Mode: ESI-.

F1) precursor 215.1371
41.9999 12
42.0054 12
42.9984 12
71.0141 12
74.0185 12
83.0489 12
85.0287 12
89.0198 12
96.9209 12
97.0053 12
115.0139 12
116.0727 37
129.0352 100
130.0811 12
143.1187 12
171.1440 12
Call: No confident formula. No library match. Elutes at 3.8 min.

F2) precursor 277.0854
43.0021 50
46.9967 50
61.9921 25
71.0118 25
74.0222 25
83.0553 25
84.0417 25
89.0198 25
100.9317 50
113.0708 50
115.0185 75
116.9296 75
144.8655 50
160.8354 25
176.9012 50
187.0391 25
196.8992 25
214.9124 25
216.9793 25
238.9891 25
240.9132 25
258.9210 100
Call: The ion is C13H13N2O5-. A better scan would help confirm this. Some main peaks are unassigned, so the spectrum may be mixed. Elutes at 3.8 min.

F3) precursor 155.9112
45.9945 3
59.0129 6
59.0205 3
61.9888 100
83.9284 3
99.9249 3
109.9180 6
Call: Likely inorganic or metal-containing ion. A better scan would help confirm this. Estimated probability 0.78. The spectrum may be mixed. Elutes at 3.8 min.

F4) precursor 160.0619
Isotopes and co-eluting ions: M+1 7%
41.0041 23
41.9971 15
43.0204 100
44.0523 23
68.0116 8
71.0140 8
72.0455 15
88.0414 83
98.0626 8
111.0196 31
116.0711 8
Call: The ion is C6H10NO4-. Elutes at 3.9 min.

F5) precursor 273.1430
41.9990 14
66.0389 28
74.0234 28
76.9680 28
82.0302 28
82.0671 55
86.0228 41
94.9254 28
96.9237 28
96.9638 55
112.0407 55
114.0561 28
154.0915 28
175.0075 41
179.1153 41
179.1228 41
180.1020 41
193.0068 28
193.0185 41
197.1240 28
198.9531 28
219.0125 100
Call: Small ions: 82.0671 C5H8N-, 74.0234 C2H4NO2-. No confident formula. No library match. Elutes at 3.8 min.

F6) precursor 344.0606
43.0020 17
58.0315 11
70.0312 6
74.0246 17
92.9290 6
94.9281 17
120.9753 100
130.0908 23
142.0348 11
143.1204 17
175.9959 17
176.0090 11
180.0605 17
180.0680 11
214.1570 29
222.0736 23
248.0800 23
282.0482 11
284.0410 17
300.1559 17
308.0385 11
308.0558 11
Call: Losses from the precursor: 2 H2O to 308.0385. Small ions: 74.0246 C2H4NO2-, 70.0312 C3H4NO-. No confident formula. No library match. Elutes at 3.8 min.

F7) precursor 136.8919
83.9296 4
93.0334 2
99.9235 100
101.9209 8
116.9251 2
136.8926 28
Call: Likely inorganic or metal-containing ion. Estimated probability 0.80. Elutes at 3.8 min.

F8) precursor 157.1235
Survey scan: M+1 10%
58.9784 8
59.0129 100 C2H3O2- (loss of C7H14)
61.9877 38
78.9568 8
Call: The ion is C9H17O2-. A better scan would help confirm this. Estimated probability 0.90. Elutes at 3.8 min.

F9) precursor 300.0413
41.9953 3
59.0096 7
59.0140 3
74.0282 7
78.9555 7
80.9646 7 HO3S-
82.0645 3
87.0082 3
88.0375 7
88.0467 7
92.9344 10
93.0320 3
96.9596 76 HO4S-
100.0443 7
101.0206 7
130.0892 7
138.9702 73 C2H3O5S-
152.0661 7
180.9837 17
197.1239 7
198.9907 100 C4H7O7S-
256.2080 7
Call: [M-H]- of C8H15NO9S; best candidate, uncertain: N-Acetylglucosamine 6-sulfate, CC(=O)NC1C(O)OC(COS(=O)(=O)O)C(O)C1O. Estimated probability 0.68. Elutes at 3.8 min.
Possible structures for C8H15NO9S [M-H]- (probability): N-Acetylglucosamine 6-sulfate, CC(=O)NC1C(O)OC(COS(=O)(=O)O)C(O)C1O: 0.68 | N-Acetylgalactosamine 6-sulfate, CC(=O)NC(C=O)C(O)C(O)C(O)COS(=O)(=O)O: 0.03 | none of these: 0.29

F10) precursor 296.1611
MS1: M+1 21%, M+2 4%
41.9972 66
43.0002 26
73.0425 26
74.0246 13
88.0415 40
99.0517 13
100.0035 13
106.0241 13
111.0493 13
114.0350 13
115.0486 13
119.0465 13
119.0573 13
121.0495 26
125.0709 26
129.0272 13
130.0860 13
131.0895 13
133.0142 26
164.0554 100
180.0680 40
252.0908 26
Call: Small ions: 100.0035 C3H2NO3-, 88.0415 C3H6NO2-, 74.0246 C2H4NO2-. Formula candidates: C12H27NO5P-, score 0.09. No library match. Elutes at 3.8 min.

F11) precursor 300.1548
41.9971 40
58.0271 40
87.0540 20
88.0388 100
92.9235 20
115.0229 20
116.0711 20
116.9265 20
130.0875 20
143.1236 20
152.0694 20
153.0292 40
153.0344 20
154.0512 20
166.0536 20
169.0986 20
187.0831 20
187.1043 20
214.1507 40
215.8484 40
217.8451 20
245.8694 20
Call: Ion formula probably C13H22N3O5-. A better scan would help confirm this. Elutes at 3.9 min.

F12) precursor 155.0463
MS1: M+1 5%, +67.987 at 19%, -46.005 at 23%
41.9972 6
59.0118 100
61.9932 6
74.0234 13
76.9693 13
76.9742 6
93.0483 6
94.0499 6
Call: Ion formula probably C6H7N2O3-. A better scan would help confirm this. Some main peaks are unassigned, so the spectrum may be mixed. Elutes at 3.8 min.

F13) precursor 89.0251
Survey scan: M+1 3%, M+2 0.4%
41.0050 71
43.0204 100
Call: The ion is C3H5O3-. A better scan would help confirm this. Elutes at 3.9 min.

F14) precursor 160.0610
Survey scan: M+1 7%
43.0223 28
88.0400 100 C3H6NO2- (loss of C3H4O2)
114.0604 7
Call: Ion formula probably C6H10NO4-. Estimated probability 0.82. Elutes at 3.9 min.

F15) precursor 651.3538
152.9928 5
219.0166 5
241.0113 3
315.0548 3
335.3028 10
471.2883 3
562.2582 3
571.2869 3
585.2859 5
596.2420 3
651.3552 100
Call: Ion formula probably C31H56O12P-. Elutes at 3.9 min.

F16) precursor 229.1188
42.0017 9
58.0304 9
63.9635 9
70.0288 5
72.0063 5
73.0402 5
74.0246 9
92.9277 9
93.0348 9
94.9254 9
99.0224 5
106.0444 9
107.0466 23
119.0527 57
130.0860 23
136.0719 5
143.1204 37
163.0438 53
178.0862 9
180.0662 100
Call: The ion is C10H17N2O4-. A better scan would help confirm this. Elutes at 3.8 min.

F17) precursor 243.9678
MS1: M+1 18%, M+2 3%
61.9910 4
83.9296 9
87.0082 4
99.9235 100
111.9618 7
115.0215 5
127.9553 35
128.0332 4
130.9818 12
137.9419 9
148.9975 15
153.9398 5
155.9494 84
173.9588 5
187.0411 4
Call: Likely inorganic or metal-containing ion. Estimated probability 0.80. Elutes at 3.8 min.

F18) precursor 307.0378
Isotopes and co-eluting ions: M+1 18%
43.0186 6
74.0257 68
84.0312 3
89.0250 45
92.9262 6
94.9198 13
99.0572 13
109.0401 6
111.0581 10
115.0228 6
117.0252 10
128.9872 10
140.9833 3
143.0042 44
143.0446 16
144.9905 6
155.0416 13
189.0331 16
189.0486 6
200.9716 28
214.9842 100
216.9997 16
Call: Small ions: 99.0572 C4H7N2O-, 74.0257 C2H4NO2-, 43.0186 C2H3O-. No confident formula. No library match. Elutes at 3.9 min.

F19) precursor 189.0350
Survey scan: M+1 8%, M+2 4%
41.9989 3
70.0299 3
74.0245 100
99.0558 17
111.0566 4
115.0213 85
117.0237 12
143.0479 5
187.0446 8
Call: Formula candidates: C6H9N2O3S-, score 0.81. If right, neutral C6H10N2O3S, [M-H]-. Assuming C6H9N2O3S-: peaks explained: 115.0213 C5H7OS-, 99.0558 C4H7N2O-, 74.0245 C2H4NO2-. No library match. Elutes at 3.9 min.

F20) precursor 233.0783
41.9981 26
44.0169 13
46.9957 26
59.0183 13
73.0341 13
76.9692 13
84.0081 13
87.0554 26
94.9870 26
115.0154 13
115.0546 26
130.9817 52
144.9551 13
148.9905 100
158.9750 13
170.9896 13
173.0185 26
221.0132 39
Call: Small ions: 87.0554 C3H7N2O-, 84.0081 C3H2NO2-. No confident formula. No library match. Elutes at 3.9 min.

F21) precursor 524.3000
78.9592 10 O3P-
152.9962 92 C3H6O5P-
155.0014 2
171.0060 8 C3H8O6P-
435.2557 19
437.2661 100 C21H42O7P- (loss of C3H5NO2)
438.2628 2
438.2834 2
524.2982 7
Call: Probably LPS 18:0, C24H48NO9P, as [M-H]-. Estimated probability 0.84. Elutes at 3.9 min.

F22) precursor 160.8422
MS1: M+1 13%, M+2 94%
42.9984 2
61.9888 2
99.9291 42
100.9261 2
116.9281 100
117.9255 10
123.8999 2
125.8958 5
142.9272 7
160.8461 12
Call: Likely inorganic or metal-containing ion. A better scan would help confirm this. Estimated probability 0.78. Elutes at 3.8 min.

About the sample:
Species: Homo sapiens
Acquired on: ABI Sciex 6600 TripleTOF
Sample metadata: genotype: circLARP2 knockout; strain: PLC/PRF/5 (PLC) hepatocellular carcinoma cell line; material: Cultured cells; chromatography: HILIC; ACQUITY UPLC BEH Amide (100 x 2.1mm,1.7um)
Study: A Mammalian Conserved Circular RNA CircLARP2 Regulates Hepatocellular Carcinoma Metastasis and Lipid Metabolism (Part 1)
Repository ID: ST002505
